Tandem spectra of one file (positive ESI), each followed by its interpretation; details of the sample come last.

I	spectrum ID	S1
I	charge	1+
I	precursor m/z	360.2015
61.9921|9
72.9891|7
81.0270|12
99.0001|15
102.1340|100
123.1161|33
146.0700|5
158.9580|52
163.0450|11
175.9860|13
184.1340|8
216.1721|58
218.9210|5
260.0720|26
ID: Composition C17H30NO7+; not identified further. This scan alone may not settle the call. Much of the strong signal is not assigned to this ion. RT = 384 s

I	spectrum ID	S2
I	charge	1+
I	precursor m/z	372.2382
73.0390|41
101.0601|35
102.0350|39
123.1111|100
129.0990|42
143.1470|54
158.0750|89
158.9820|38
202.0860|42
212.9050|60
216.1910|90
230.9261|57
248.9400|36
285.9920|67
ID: Unassigned. RT = 383 s

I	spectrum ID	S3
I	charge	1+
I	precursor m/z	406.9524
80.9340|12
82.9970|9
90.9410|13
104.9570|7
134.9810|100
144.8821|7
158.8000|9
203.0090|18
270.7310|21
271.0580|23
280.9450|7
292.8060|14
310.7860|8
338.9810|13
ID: Likely inorganic or metal-containing ion. Confidence 0.65. RT = 384 s

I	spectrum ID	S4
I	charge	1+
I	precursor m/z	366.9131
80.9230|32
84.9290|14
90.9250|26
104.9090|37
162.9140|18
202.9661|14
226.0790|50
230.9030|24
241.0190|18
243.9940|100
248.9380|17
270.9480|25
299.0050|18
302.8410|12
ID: Likely inorganic or metal-containing ion. Confidence 0.65. RT = 384 s

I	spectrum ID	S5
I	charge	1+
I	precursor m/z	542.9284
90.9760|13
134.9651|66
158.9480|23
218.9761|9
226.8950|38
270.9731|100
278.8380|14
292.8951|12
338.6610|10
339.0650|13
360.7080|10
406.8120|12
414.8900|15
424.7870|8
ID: Likely inorganic or metal-containing ion. Confidence 0.65. RT = 383 s

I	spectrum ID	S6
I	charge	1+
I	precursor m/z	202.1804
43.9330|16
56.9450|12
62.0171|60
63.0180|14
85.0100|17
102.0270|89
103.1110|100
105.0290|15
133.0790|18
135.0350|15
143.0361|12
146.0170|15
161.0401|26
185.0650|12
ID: Tentative composition C11H24NO2+. Much of the strong signal is not assigned to this ion. RT = 383 s

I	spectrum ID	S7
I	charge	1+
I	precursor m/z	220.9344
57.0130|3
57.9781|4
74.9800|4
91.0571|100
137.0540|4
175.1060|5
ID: Likely siloxane background ion. This scan alone may not settle the call. Confidence 0.93. RT = 384 s

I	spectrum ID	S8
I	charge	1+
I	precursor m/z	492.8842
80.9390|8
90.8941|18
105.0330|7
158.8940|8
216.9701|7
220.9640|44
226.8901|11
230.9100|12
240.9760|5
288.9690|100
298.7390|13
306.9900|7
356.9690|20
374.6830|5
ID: Likely inorganic or metal-containing ion. Confidence 0.65. RT = 384 s

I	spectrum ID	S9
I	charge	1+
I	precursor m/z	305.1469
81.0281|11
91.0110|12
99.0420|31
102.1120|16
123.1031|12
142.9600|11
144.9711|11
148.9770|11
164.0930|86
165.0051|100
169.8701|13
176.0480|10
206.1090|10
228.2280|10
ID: Composition C14H22N2NaO4+; not identified further. This scan alone may not settle the call. Confidence 0.96. RT = 384 s.
Assigned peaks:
- m/z 99.0420 C3H8NaO2+
- m/z 164.0930 C9H12N2O+•

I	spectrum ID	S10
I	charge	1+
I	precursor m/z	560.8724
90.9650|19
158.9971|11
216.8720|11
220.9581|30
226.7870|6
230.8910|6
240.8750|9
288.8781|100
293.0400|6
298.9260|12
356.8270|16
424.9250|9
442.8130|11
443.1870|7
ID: Likely inorganic or metal-containing ion. Confidence 0.65. RT = 383 s

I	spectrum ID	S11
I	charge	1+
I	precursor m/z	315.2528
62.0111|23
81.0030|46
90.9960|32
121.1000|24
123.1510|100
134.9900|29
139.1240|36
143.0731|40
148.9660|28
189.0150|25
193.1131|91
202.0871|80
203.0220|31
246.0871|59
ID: Tentative composition C18H35O4+. Much of the strong signal is not assigned to this ion. RT = 384 s

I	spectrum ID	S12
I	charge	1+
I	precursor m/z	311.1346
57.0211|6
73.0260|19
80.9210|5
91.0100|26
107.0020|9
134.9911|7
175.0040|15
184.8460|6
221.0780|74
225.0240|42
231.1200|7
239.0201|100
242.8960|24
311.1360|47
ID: Likely siloxane background ion. This scan alone may not settle the call. Confidence 0.93. RT = 382 s

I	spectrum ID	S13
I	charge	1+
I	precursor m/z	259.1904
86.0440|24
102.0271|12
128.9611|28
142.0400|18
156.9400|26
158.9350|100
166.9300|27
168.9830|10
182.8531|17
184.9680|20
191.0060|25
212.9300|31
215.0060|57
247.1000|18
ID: Tentative composition C14H27O4+. Much of the strong signal is not assigned to this ion. RT = 383 s

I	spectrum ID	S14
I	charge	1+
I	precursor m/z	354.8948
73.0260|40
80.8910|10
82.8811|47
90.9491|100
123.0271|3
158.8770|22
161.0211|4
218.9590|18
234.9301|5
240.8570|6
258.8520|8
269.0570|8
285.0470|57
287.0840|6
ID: Likely inorganic or metal-containing ion. This scan alone may not settle the call. Confidence 0.78. RT = 382 s

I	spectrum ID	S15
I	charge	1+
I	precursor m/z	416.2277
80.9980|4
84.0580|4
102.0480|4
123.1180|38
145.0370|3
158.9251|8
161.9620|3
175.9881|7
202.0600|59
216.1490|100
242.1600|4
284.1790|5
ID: Composition C20H34NO8+; not identified further. This scan alone may not settle the call. RT = 384 s

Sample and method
Organism: Homo sapiens
Instrument: Orbitrap Eclipse
Sample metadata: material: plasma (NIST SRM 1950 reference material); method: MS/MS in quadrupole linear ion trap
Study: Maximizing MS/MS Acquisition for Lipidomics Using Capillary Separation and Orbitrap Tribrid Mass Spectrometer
